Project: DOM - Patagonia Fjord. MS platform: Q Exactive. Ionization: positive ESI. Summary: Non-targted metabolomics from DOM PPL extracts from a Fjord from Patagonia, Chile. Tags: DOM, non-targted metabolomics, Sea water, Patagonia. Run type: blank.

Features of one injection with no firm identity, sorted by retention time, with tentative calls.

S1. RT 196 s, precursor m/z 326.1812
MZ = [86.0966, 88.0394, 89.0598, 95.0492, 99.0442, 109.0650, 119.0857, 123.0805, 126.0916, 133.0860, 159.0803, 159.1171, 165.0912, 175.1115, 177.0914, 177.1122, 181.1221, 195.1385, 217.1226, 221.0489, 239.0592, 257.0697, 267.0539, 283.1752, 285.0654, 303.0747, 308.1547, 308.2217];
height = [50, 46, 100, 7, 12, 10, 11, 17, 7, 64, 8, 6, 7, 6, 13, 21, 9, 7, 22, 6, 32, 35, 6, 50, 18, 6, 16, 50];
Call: [M+H]+ of C13H27NO8; best candidate, uncertain: NC(=O)OCCOCCOCCOCCOCCOCCO. Likely class: Carboxylic acids and derivatives. This scan alone may not settle the call. (p = 0.65).
Candidates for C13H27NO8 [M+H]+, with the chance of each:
  NC(=O)OCCOCCOCCOCCOCCOCCO (65%)
  none of these (35%)
Annotated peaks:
  86.0966 C5H12N+
  88.0394 C3H6NO2+
  89.0598 C4H9O2+
  95.0492 C6H7O+
  99.0442 C5H7O2+
  109.0650 C7H9O+
  119.0857 C9H11+
  126.0916 C7H12NO+
  159.0803 C11H11O+
  159.1171 C12H15+
  175.1115 C12H15O+
  177.0914 C11H13O2+
  177.1122 C8H17O4+
  181.1221 C11H17O2+
  195.1385 C12H19O2+
  283.1752 C12H27O7+ (loss of HNCO)

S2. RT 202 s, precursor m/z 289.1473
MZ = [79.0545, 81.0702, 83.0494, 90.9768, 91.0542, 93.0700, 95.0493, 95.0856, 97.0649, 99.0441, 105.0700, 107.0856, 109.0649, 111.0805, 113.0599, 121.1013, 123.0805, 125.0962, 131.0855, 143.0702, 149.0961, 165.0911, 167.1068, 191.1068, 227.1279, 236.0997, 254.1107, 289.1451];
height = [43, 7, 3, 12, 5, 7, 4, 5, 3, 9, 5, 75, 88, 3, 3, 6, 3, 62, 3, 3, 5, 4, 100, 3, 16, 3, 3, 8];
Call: Candidate ion formulas, none certain: C14H25O4S+, score 0.88. If right, neutral C14H24O4S, [M+H]+. If C14H25O4S+: peaks explained: 227.1279 C12H19O4+, 167.1068 C10H15O2+, 109.0649 C7H9O+, 107.0856 C8H11+, 105.0700 C8H9+, 99.0441 C5H7O2+, 95.0856 C7H11+, 95.0493 C6H7O+, 93.0700 C7H9+, 91.0542 C7H7+, 81.0702 C6H9+, 79.0545 C6H7+.

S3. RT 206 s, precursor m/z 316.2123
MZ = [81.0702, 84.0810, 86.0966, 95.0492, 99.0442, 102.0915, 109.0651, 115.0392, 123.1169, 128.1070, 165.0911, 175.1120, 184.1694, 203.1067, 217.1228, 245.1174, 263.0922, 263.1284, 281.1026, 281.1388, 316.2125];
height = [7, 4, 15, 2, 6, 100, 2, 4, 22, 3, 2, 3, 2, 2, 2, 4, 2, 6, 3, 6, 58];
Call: Ion C16H30NO5+, likely [M+H]+ of C16H29NO5; structure open. (p = 0.85).
Annotated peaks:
  81.0702 C6H9+
  84.0810 C5H10N+
  86.0966 C5H12N+
  99.0442 C5H7O2+
  102.0915 C5H12NO+
  115.0392 C5H7O3+
  123.1169 C9H15+
  316.2125 precursor

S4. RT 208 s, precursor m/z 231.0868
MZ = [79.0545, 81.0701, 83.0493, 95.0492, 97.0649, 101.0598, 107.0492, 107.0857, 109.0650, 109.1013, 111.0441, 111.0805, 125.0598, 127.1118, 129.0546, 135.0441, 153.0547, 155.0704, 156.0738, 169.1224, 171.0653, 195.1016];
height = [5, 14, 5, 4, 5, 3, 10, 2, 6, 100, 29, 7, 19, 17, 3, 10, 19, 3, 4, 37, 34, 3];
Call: Tentative composition C10H15O6+. (p = 0.87).
Candidates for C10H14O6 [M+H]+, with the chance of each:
  Protulactone A, CC(=O)OC(C)C1OC2CC(=O)OC2C1O (18%)
  CC(=O)OC1CC2COC(O2)C1(O)C(C)=O (12%)
  4-acetyloxy-4-[(2R)-5-oxooxolan-2-yl]butanoic acid, CC(=O)OC(CCC(=O)O)C1CCC(=O)O1 (6%)
  none of these (64%)
Annotated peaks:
  79.0545 C6H7+
  81.0701 C6H9+
  83.0493 C5H7O+
  97.0649 C6H9O+
  107.0492 C7H7O+
  109.0650 C7H9O+
  109.1013 C8H13+
  111.0441 C6H7O2+
  111.0805 C7H11O+
  125.0598 C7H9O2+
  135.0441 C8H7O2+ (loss of C2H8O4)
  153.0547 C8H9O3+ (loss of C2H6O3)
  171.0653 C8H11O4+ (loss of C2H4O2)

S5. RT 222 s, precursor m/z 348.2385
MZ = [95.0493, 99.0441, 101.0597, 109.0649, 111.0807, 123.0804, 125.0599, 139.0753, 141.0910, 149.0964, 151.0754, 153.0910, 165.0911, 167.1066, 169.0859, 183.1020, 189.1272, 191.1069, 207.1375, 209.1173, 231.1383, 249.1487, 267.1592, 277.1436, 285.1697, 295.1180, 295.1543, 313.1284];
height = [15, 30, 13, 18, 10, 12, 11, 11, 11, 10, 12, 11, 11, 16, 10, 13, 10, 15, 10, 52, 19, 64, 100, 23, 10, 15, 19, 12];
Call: Tentative composition C17H34NO6+. (p = 0.65).
Annotated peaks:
  95.0493 C6H7O+
  99.0441 C5H7O2+
  101.0597 C5H9O2+
  109.0649 C7H9O+
  111.0807 C7H11O+
  125.0599 C7H9O2+
  139.0753 C8H11O2+
  141.0910 C8H13O2+
  151.0754 C9H11O2+
  153.0910 C9H13O2+
  167.1066 C10H15O2+
  169.0859 C9H13O3+
  183.1020 C10H15O3+
  189.1272 C13H17O+
  191.1069 C12H15O2+
  231.1383 C15H19O2+
  249.1487 C15H21O3+ (loss of C2H13NO3)
  267.1592 C15H23O4+ (loss of C2H11NO2)
  285.1697 C15H25O5+ (loss of C2H9NO)

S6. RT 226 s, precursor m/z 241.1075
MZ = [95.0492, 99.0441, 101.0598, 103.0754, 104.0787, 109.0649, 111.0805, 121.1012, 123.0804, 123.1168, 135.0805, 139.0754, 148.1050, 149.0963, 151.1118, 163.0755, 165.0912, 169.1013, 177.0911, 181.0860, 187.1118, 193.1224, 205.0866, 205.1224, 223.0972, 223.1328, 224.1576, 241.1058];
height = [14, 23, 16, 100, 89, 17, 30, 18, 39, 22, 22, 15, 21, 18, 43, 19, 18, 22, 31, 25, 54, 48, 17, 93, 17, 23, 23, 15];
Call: Ion C12H17O5+, likely [M+H]+ of C12H16O5; structure open. (p = 0.87).
Annotated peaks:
  95.0492 C6H7O+
  99.0441 C5H7O2+
  101.0598 C5H9O2+
  103.0754 C5H11O2+
  109.0649 C7H9O+
  111.0805 C7H11O+
  123.1168 C9H15+
  139.0754 C8H11O2+
  151.1118 C10H15O+ (loss of C2H2O4)
  163.0755 C10H11O2+ (loss of C2H6O3)
  177.0911 C11H13O2+ (loss of CH2O2 + H2O)
  181.0860 C10H13O3+ (loss of C2H4O2)
  205.0866 C12H13O3+ (loss of 2 H2O)
  223.0972 C12H15O4+ (loss of H2O)
  241.1058 precursor

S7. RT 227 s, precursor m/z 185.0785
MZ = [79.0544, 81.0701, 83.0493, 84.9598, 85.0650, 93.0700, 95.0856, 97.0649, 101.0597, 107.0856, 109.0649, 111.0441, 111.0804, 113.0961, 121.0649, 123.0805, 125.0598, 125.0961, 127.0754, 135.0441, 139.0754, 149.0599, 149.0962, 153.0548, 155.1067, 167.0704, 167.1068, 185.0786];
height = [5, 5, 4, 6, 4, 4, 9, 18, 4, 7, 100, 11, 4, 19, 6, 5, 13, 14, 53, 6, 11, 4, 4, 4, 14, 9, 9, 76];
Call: Fragments with one fitting formula: 113.0961 C7H13O+, 111.0441 C6H7O2+. Candidate ion formulas, none certain: C7H14NaO4+, score 0.08.

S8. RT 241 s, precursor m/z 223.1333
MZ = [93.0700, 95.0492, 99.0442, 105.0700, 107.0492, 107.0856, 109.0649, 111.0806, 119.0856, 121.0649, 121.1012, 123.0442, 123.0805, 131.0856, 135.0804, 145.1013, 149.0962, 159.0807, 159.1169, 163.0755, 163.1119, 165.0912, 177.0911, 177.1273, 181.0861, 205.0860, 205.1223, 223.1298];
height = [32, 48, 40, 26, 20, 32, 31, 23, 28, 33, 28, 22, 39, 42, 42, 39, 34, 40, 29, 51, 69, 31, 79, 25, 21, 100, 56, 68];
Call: Composition C13H19O3+; not identified further. (p = 1.00).
Annotated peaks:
  93.0700 C7H9+
  95.0492 C6H7O+
  99.0442 C5H7O2+
  105.0700 C8H9+
  107.0492 C7H7O+
  107.0856 C8H11+
  109.0649 C7H9O+
  111.0806 C7H11O+
  119.0856 C9H11+
  121.0649 C8H9O+
  123.0442 C7H7O2+
  131.0856 C10H11+ (loss of C3H8O3)
  159.0807 C11H11O+ (loss of C2H8O2)
  159.1169 C12H15+ (loss of CH2O2 + H2O)
  163.0755 C10H11O2+ (loss of C3H8O)
  163.1119 C11H15O+ (loss of C2H4O2)
  177.0911 C11H13O2+ (loss of C2H6O)
  177.1273 C12H17O+ (loss of CH2O2)
  181.0861 C10H13O3+ (loss of C3H6)
  205.1223 C13H17O2+ (loss of H2O)

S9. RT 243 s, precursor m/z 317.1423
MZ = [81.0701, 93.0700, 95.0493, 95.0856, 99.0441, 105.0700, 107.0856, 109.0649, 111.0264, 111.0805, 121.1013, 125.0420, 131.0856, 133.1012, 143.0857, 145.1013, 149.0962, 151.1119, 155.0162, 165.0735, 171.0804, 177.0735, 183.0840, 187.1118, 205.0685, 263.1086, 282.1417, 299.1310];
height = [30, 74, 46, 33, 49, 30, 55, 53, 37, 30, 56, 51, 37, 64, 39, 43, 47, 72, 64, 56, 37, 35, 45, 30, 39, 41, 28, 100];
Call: Neutral losses: H2O to 299.1310. Candidate ion formulas, none certain: C15H25O5S+, score 0.69; C17H22N2O2P+, score 0.17; C18H22ClN2O+, score 0.14. If C15H25O5S+: fragment formulas: 299.1310 C15H23O4S+, 205.0685 C12H13OS+, 187.1118 C13H15O+, 183.0840 C10H15OS+, 171.0804 C12H11O+, 165.0735 C10H13S+, 155.0162 C7H7O2S+, 151.1119 C10H15O+, 143.0857 C11H11+, 131.0856 C10H11+, 125.0420 C7H9S+, 111.0805 C7H11O+, 111.0264 C6H7S+, 109.0649 C7H9O+, 107.0856 C8H11+, 105.0700 C8H9+, 99.0441 C5H7O2+, 95.0856 C7H11+, 95.0493 C6H7O+, 93.0700 C7H9+, 81.0701 C6H9+.

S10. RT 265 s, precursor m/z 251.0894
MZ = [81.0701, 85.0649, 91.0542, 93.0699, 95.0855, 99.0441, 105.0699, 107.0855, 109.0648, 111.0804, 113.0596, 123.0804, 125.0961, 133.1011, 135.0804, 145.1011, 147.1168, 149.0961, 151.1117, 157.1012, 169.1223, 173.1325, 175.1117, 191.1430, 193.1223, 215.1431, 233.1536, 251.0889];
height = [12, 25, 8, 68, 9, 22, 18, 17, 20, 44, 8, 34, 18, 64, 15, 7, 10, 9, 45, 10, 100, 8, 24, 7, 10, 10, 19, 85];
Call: Ion C11H16NaO5+, likely [M+Na]+ of C11H16O5; structure open. (p = 0.88).
Annotated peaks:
  81.0701 C6H9+
  85.0649 C5H9O+
  91.0542 C7H7+
  93.0699 C7H9+
  95.0855 C7H11+
  99.0441 C5H7O2+
  105.0699 C8H9+
  107.0855 C8H11+
  109.0648 C7H9O+
  111.0804 C7H11O+
  113.0596 C6H9O2+
  251.0889 precursor

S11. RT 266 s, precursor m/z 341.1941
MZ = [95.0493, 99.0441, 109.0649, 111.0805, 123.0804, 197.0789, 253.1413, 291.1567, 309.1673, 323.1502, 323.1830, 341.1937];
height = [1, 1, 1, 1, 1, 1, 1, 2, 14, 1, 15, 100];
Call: Ion C16H30NaO6+, likely [M+Na]+ of C16H30O6; structure open. (p = 0.87).
Annotated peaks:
  95.0493 C6H7O+
  99.0441 C5H7O2+
  109.0649 C7H9O+
  111.0805 C7H11O+
  197.0789 C8H14NaO4+
  253.1413 C12H22NaO4+ (loss of C4H8O2)
  309.1673 C15H26NaO5+ (loss of CH4O)
  323.1830 C16H28NaO5+ (loss of H2O)
  341.1937 precursor

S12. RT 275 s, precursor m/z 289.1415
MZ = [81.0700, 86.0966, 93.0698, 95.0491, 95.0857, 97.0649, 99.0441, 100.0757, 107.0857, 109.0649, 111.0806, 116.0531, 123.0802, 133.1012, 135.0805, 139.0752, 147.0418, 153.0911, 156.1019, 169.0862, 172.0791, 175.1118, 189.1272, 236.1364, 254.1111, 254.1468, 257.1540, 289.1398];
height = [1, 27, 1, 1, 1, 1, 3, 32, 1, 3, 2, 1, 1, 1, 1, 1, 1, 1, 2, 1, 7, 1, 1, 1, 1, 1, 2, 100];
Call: Fragments with one fitting formula: 156.1019 C8H14NO2+, 111.0806 C7H11O+, 109.0649 C7H9O+, 100.0757 C5H10NO+, 99.0441 C5H7O2+, 86.0966 C5H12N+.

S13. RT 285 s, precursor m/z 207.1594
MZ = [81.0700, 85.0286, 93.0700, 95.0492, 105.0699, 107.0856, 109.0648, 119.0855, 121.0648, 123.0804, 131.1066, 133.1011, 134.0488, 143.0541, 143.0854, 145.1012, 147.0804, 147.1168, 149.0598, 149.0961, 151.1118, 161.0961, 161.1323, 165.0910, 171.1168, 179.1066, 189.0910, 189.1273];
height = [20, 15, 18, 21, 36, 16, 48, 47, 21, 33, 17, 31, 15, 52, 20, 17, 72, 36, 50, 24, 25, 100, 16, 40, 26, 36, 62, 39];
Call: Tentative composition C10H23O4+. Much of the strong signal is not assigned to this ion.

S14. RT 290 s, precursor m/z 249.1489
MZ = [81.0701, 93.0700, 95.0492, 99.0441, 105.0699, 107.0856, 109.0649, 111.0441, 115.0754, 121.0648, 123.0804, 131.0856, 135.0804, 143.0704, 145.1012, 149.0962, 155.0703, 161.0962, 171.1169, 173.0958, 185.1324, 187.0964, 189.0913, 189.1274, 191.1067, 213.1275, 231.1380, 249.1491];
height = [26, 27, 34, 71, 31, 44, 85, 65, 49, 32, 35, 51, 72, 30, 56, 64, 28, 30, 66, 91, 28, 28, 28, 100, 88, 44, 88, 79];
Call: Composition C15H21O3+; not identified further. Likely class: Prenol lipids. This scan alone may not settle the call. (p = 0.98).
Annotated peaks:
  81.0701 C6H9+
  93.0700 C7H9+
  95.0492 C6H7O+
  99.0441 C5H7O2+
  105.0699 C8H9+
  107.0856 C8H11+
  109.0649 C7H9O+
  111.0441 C6H7O2+
  115.0754 C6H11O2+
  121.0648 C8H9O+
  131.0856 C10H11+
  143.0704 C7H11O3+
  155.0703 C8H11O3+ (loss of C7H10)
  161.0962 C11H13O+ (loss of C4H8O2)
  171.1169 C13H15+ (loss of C2H6O3)
  173.0958 C12H13O+ (loss of C3H8O2)
  185.1324 C14H17+ (loss of CH2O2 + H2O)
  189.0913 C12H13O2+ (loss of C3H8O)
  189.1274 C13H17O+ (loss of C2H4O2)
  191.1067 C12H15O2+ (loss of C3H6O)
  213.1275 C15H17O+ (loss of 2 H2O)
  231.1380 C15H19O2+ (loss of H2O)
  249.1491 precursor

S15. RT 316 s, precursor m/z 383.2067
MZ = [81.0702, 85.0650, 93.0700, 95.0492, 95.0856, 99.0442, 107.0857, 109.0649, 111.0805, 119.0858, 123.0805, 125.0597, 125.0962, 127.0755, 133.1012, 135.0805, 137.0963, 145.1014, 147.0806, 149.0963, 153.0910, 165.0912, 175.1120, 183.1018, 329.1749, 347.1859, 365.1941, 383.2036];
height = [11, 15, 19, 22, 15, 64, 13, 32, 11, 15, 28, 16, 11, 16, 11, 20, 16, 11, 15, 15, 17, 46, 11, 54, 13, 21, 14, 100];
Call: Neutral losses: 2 H2O to 347.1859, 3 H2O to 329.1749. Candidate ion formulas, none certain: C20H31O7+, score 0.89. If C20H31O7+: fragment formulas: 347.1859 C20H27O5+, 329.1749 C20H25O4+, 183.1018 C10H15O3+, 175.1120 C12H15O+, 153.0910 C9H13O2+, 147.0806 C10H11O+, 137.0963 C9H13O+, 125.0597 C7H9O2+, 119.0858 C9H11+, 111.0805 C7H11O+, 109.0649 C7H9O+, 107.0857 C8H11+, 99.0442 C5H7O2+, 95.0856 C7H11+, 95.0492 C6H7O+, 93.0700 C7H9+, 85.0650 C5H9O+, 81.0702 C6H9+. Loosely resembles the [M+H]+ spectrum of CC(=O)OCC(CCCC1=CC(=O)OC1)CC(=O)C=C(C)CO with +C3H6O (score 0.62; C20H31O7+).

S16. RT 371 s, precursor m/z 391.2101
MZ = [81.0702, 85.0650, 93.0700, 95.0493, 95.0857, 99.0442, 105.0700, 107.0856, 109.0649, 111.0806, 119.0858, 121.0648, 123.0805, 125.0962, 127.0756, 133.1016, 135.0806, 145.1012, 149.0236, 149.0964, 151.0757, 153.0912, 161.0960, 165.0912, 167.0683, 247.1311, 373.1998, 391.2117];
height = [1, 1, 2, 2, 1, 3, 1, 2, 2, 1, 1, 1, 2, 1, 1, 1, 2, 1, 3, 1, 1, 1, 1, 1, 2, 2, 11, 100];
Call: Tentative composition C20H32NaO6+. (p = 0.85).
Annotated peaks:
  81.0702 C6H9+
  85.0650 C5H9O+
  93.0700 C7H9+
  95.0493 C6H7O+
  95.0857 C7H11+
  99.0442 C5H7O2+
  105.0700 C8H9+
  107.0856 C8H11+
  109.0649 C7H9O+
  111.0806 C7H11O+
  119.0858 C9H11+
  121.0648 C8H9O+
  149.0236 C8H5O3+
  151.0757 C9H11O2+
  153.0912 C9H13O2+
  161.0960 C11H13O+
  167.0683 C7H12NaO3+
  247.1311 C13H20NaO3+
  373.1998 C20H30NaO5+ (loss of H2O)
  391.2117 precursor

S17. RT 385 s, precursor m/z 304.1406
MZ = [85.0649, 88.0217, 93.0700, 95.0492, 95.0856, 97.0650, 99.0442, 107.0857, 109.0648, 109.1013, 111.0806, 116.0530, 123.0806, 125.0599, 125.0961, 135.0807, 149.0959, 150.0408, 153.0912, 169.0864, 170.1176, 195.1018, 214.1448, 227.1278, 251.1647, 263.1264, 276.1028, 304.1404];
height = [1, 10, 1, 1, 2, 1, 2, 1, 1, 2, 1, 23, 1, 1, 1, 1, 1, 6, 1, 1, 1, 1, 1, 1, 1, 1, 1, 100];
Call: Candidate ion formulas, none certain: C14H26NO2S2+, score 0.67. If right, neutral C14H25NO2S2, [M+H]+. If C14H26NO2S2+: assigned ions: 170.1176 C9H16NO2+, 150.0408 C5H12NS2+, 125.0599 C7H9O2+, 116.0530 C5H10NS+, 109.1013 C8H13+, 109.0648 C7H9O+, 99.0442 C5H7O2+, 95.0856 C7H11+, 88.0217 C3H6NS+.

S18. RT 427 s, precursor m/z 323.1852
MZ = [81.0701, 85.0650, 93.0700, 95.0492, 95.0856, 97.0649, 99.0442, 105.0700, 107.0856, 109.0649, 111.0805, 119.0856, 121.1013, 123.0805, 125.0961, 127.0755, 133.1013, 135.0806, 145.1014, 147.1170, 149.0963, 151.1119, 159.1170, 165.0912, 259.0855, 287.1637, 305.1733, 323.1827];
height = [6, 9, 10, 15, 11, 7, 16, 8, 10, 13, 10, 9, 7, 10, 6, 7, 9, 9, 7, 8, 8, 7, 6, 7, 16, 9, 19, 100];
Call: Neutral losses: H2O to 305.1733, 2 H2O to 287.1637. Fragments with one fitting formula: 159.1170 C12H15+, 151.1119 C10H15O+, 147.1170 C11H15+, 119.0856 C9H11+, 111.0805 C7H11O+, 109.0649 C7H9O+, 107.0856 C8H11+, 105.0700 C8H9+, 99.0442 C5H7O2+, 97.0649 C6H9O+, 95.0856 C7H11+, 95.0492 C6H7O+, 93.0700 C7H9+, 85.0650 C5H9O+, 81.0701 C6H9+.

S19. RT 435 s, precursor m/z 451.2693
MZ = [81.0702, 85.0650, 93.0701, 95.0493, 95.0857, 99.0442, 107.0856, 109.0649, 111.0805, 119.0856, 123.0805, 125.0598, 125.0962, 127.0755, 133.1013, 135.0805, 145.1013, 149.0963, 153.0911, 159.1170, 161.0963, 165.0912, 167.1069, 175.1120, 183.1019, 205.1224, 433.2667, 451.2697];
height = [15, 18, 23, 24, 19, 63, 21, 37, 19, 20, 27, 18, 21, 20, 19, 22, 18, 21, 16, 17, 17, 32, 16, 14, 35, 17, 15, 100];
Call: Candidate ion formulas, none certain: C25H39O7+, score 0.79. If right, neutral C25H38O7, [M+H]+. If C25H39O7+: assigned ions: 205.1224 C13H17O2+, 183.1019 C10H15O3+, 175.1120 C12H15O+, 167.1069 C10H15O2+, 161.0963 C11H13O+, 159.1170 C12H15+, 153.0911 C9H13O2+, 125.0598 C7H9O2+, 119.0856 C9H11+, 111.0805 C7H11O+, 109.0649 C7H9O+, 107.0856 C8H11+, 99.0442 C5H7O2+, 95.0857 C7H11+, 95.0493 C6H7O+, 93.0701 C7H9+, 85.0650 C5H9O+, 81.0702 C6H9+. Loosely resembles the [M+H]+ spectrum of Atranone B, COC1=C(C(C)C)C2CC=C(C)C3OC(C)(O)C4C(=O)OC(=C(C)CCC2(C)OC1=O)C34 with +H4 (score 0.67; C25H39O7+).
